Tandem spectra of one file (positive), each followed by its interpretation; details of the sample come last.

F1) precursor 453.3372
strong (>30%): 407.331 [C29H43O+ loss of CH2O2] 453.338 [C30H45O3+ precursor]
medium (5-30%): 189.163 435.328 [C30H43O2+ loss of H2O] 201.164 [C15H21+]
Assignment: C30H45O3+; most likely C30H44O3 as [M+H]+. No structure assigned. Class: Prenol lipids. Estimated probability 0.73.
Possible structures (probability): Wilforlide B, CC12CC(OC1=O)C1(C)CCC3(C)C(=CCC4C5(C)CCC(=O)C(C)(C)C5CCC43C)C1C2 as [M+H]+ 0.14; Sculponeatic acid, CC1(C)C=C(CO)C2(C)C1CCC1(C)C2CC=C2C3C(O)C(C)(C)CCC3(C(=O)O)CCC21C as [M+H-H2O]+ 0.08; Hyptadienic acid, CC1CCC2(C(=O)O)CCC3(C)C(=CCC4C5(C)C(CO)=CC(C)(C)C5CCC43C)C2C1(C)O as [M+H-H2O]+ 0.04; other 0.74

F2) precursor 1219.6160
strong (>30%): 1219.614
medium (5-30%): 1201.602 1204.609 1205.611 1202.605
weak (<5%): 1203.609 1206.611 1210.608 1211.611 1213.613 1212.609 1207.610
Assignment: Best ion formula, uncertain: C59H95O26+. A better scan would help confirm this.

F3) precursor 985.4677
strong (>30%): 985.469 [C48H73O21+ precursor]
weak (<5%): 967.455 [C48H71O20+ loss of H2O] 54.009 968.460 [C48H72O20+•] 737.412 [C39H61O13+] 738.416 969.462 719.398 68.012 982.372 714.403
Assignment: Best ion formula, uncertain: C48H73O21+. A better scan would help confirm this. Estimated probability 0.72.

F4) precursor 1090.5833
strong (>30%): 1073.558 [C53H85O22+ loss of NH3] 1074.562
medium (5-30%): 911.504 603.216 [C23H39O18+] 1055.547 [C53H83O21+ loss of H2O + NH3] 1075.565 1090.584 [C53H88NO22+ precursor] 54.009 912.508 912.007 1056.550 [C53H84O21+•] 993.034 992.532 749.450 [C41H65O12+] 1076.566 993.535 604.219
weak (<5%): 1057.554 830.477 [C38H72NO18+] 453.338 [C30H45O3+] 471.172 [C18H31O14+] 830.979 441.161 913.510 309.119 941.513 1001.546 907.508 913.009 750.453 1001.043 925.517 1082.572 927.504 181.123 831.480
Assignment: Composition C53H88NO22+; not identified further. Class: Prenol lipids. A better scan would help confirm this. Estimated probability 0.93.

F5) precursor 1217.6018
strong (>30%): 1073.560 [C53H85O22+] 1074.564 [C53H86O22+•]
medium (5-30%): 1217.603 [C59H93O26+ precursor] 911.506 1069.564 1055.548 603.216 1075.565 54.009 1090.583 1070.568 [C54H86O21+•] 1056.552 [C53H84O21+•] 912.509 [C47H76O17+•] 907.509 1091.585 749.450 [C41H65O12+] 912.007 615.216 993.035 453.338 [C30H45O3+] 992.533 1065.056 984.028 927.503 [C40H79O23+] 471.172 [C18H31O14+] 1076.567 441.162 [C17H29O13+] 1071.568 1057.556 983.526 309.119 [C12H21O9+] 1064.554 908.512 941.515 1065.558 471.349 [C30H47O4+]
Assignment: [M+H]+ of C59H92O26; a weak lead is CC1OC2OC3C(OCC(O)C3O)OC(=O)C34CCC(C)(C)CC3C3=CCC5C6(C)CC(O)C(OC7OC(CO)C(O)C(O)C7OC7OC(COC(=O)CC(C)(O)CC(=O)OC1C(O)C2O)C(O)C(O)C7O)C(C)(CO)C6CCC5(C)C3(C)CC4 or something close to it. Class: Prenol lipids. A better scan would help confirm this. Estimated probability 0.61.
Possible structures for C59H92O26 [M+H]+ (probability): CC1OC2OC3C(OCC(O)C3O)OC(=O)C34CCC(C)(C)CC3C3=CCC5C6(C)CC(O)C(OC7OC(CO)C(O)C(O)C7OC7OC(COC(=O)CC(C)(O)CC(=O)OC1C(O)C2O)C(O)C(O)C7O)C(C)(CO)C6CCC5(C)C3(C)CC4 0.61; CC1OC2OC3C(OCC(O)C3O)OC(=O)C34CCC(C)(C)CC3C3=CCC5C6(C)CC(O)C(OC7OC(CO)C(O)C(O)C7OC7OC(CO)C(OC(=O)CC(C)(O)CC(=O)OC1C(O)C2O)C(O)C7O)C(C)(CO)C6CCC5(C)C3(C)CC4 0.08; other 0.31

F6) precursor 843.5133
strong (>30%): 441.375 [C30H49O2+] 423.365 [C30H47O+] 459.386 [C30H51O3+] 663.449 [C38H63O9+]
medium (5-30%): 205.072 [C8H13O6+] 603.428 [C36H59O7+] 645.440 [C38H61O8+] 405.353 [C30H45+]
Assignment: C44H75O15+; most likely C44H74O15 as [M+H]+. No structure assigned. Estimated probability 0.84.

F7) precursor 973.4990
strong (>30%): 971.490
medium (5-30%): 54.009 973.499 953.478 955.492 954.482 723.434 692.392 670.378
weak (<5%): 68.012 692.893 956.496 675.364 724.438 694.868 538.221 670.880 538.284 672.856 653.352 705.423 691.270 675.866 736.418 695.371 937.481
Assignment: Best ion formula, uncertain: C48H75O20+. What was isolated is the M+2 isotope of that ion. Estimated probability 0.58.

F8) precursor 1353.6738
strong (>30%): 1353.668 [C64H105O30+ precursor] 1221.610
medium (5-30%): 279.108 [C11H19O8+] 293.124 [C12H21O8+]
Assignment: C64H105O30+; most likely C64H104O30 as [M+H]+. No structure assigned. Class: Prenol lipids. Estimated probability 0.81.
Possible structures for C64H104O30 [M+H]+ (probability): CC1OC(OC2C(O)C(OC3CCC4(C)C(CCC5(C)C4CC=C4C6CC(C)(C)CCC6(C(=O)OC6OCC(O)C(O)C6OC6OC(C)C(OC7OC(CO)C(O)C(O)C7O)C(O)C6O)C(O)CC45C)C3(C)C)OC(CO)C2OC2OCC(O)C(O)C2O)C(O)C(O)C1O 0.27; Hookeroside A, CC1OC(OC2C(OC3CCC4(C)C(CCC5(C)C4CC=C4C6CC(C)(C)CCC6(C(=O)OC6OC(COC7OC(CO)C(O)C(O)C7O)C(O)C(O)C6O)CCC45C)C3(C)C)OCC(O)C2O)C(O)C(OC2OCC(OC3OC(CO)C(O)C(O)C3O)C(O)C2O)C1O 0.08; Sieboldianoside A, CC1OC(OC2C(CO)OC(OCC3OC(OC(=O)C45CCC(C)(C)CC4C4=CCC6C7(C)CCC(OC8OCC(O)C(O)C8OC8OC(C)C(O)C(OC9OCC(O)C(O)C9O)C8O)C(C)(CO)C7CCC6(C)C4(C)CC5)C(O)C(O)C3O)C(O)C2O)C(O)C(O)C1O 0.08; Scoposide b, CC1OC(OC2C(CO)OC(OC3CCC4(C)C(CCC5(C)C4CC=C4C6CC(C)(C)CCC6(C(=O)OC6OC(COC7OC(CO)C(O)C(O)C7O)C(O)C(O)C6O)CCC45C)C3(C)C)C(O)C2O)C(O)C(OC2OCC(OC3OCC(O)C(O)C3O)C(O)C2O)C1O 0.06; Dipsacus saponin C, CC1OC(OC2COC(OC3CCC4(C)C(CCC5(C)C4CC=C4C6CC(C)(C)CCC6(C(=O)O)CCC45C)C3(C)CO)C(OC3OC(C)C(O)C(O)C3O)C2OC2OC(CO)C(O)C(OC3OCC(O)C(O)C3O)C2OC2OC(CO)C(O)C(O)C2O)C(O)C(O)C1O 0.05; other 0.46

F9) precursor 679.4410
strong (>30%): 351.217 [C20H31O5+]
Assignment: Best ion formula, uncertain: C36H64NaO10+. Another ion of the same compound would help confirm this. Estimated probability 0.70.

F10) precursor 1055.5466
strong (>30%): 1055.548 [C53H83O21+ precursor] 437.343 [C30H45O2+] 599.394 [C36H55O7+]
medium (5-30%): 581.386 [C36H53O6+] 907.504 [C48H75O16+] 435.327 [C30H43O2+] 761.447 [C42H65O12+] 745.455 [C42H65O11+] 453.339 [C30H45O3+] 583.399 [C36H55O6+] 909.484 [C47H73O17+] 923.505 [C48H75O17+] 893.492 [C47H73O16+] 273.099 203.180 [C15H23+] 295.103 [C11H19O9+] 391.338 [C29H43+] 743.441 397.311 [C27H41O2+] 189.163 553.389 309.116 863.479 [C46H71O15+] 409.343 1037.538 [C53H81O20+ loss of H2O] 567.365 201.163 [C15H21+] 731.437 [C41H63O11+] 407.331 [C29H43O+] 145.049 [C6H9O4+] 425.341 [C29H45O2+] 457.153
weak (<5%): 453.165 [C36H21+] 565.385 149.132 [C11H17+] 343.266
Assignment: Best ion formula, uncertain: C53H83O21+. Estimated probability 0.57.
Possible structures for C53H82O21 [M+H]+ (probability): CC=C(C)C(=O)OC1C(OC(C)=O)C2(CO)C(O)CC3(C)C(=CCC4C5(C)CCC(OC6OC(C(=O)O)C(OC7OCC(O)C(O)C7O)C(O)C6OC6OCC(O)C(O)C6O)C(C)(C)C5CCC43C)C2CC1(C)C 0.21; other 0.79

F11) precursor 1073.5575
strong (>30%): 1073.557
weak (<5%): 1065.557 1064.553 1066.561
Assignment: Composition C53H85O22+; not identified further. A better scan would help confirm this.

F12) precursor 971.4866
strong (>30%): 457.370 [C30H49O3+] 439.359 [C30H47O2+] 705.423 [C39H61O11+] 723.433 [C39H63O12+] 953.479 [C48H73O19+ loss of H2O] 305.249 [C20H33O2+] 935.466 [C48H71O18+ loss of 2 H2O] 687.412 [C39H59O10+] 971.487 [C48H75O20+ precursor]
medium (5-30%): 917.459 [C48H69O17+ loss of 3 H2O] 421.348 [C30H45O+] 669.402 [C39H57O9+] 475.380 [C30H51O4+] 643.422 [C38H59O8+] 179.143 [C12H19O+] 411.365 [C29H47O+] 891.472 [C47H71O16+ loss of CH4O4]
weak (<5%): 189.164 [C14H21+] 651.391 135.117 249.061 479.105 161.133 127.038 461.093 625.413 231.050 199.149 249.185 203.180 213.040 221.191 661.435
Assignment: Best ion formula, uncertain: C48H75O20+. Estimated probability 0.90.

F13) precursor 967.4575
strong (>30%): 967.458 [C48H71O20+ precursor] 701.390 [C39H57O11+] 453.337 [C30H45O3+]
medium (5-30%): 437.343 [C30H45O2+] 407.330 [C29H43O+] 949.448 [C48H69O19+ loss of H2O] 719.398 435.326 [C30H43O2+] 201.164 [C15H21+]
Assignment: Best ion formula, uncertain: C48H71O20+. Estimated probability 0.59.

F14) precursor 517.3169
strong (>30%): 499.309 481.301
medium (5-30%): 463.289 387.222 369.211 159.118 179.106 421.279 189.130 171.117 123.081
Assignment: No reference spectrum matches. No confident formula. By mass alone: 171.117 C13H15+, 159.118 C12H15+, 123.081 C8H11O+.

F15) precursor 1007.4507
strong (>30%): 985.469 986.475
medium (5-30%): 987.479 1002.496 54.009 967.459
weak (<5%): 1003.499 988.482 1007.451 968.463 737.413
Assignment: Best ion formula, uncertain: C48H72NaO21+. Another ion of the same compound would help confirm this. Some main peaks are unassigned, so the spectrum may be mixed.

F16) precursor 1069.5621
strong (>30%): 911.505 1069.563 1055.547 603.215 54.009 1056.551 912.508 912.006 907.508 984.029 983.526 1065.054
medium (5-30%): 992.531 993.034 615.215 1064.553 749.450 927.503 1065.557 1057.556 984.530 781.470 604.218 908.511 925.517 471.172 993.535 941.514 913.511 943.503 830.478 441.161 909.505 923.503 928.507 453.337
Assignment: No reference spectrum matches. No confident formula. Losses from the precursor: C6H10O4 to 923.503, C6H10O5 to 907.508.
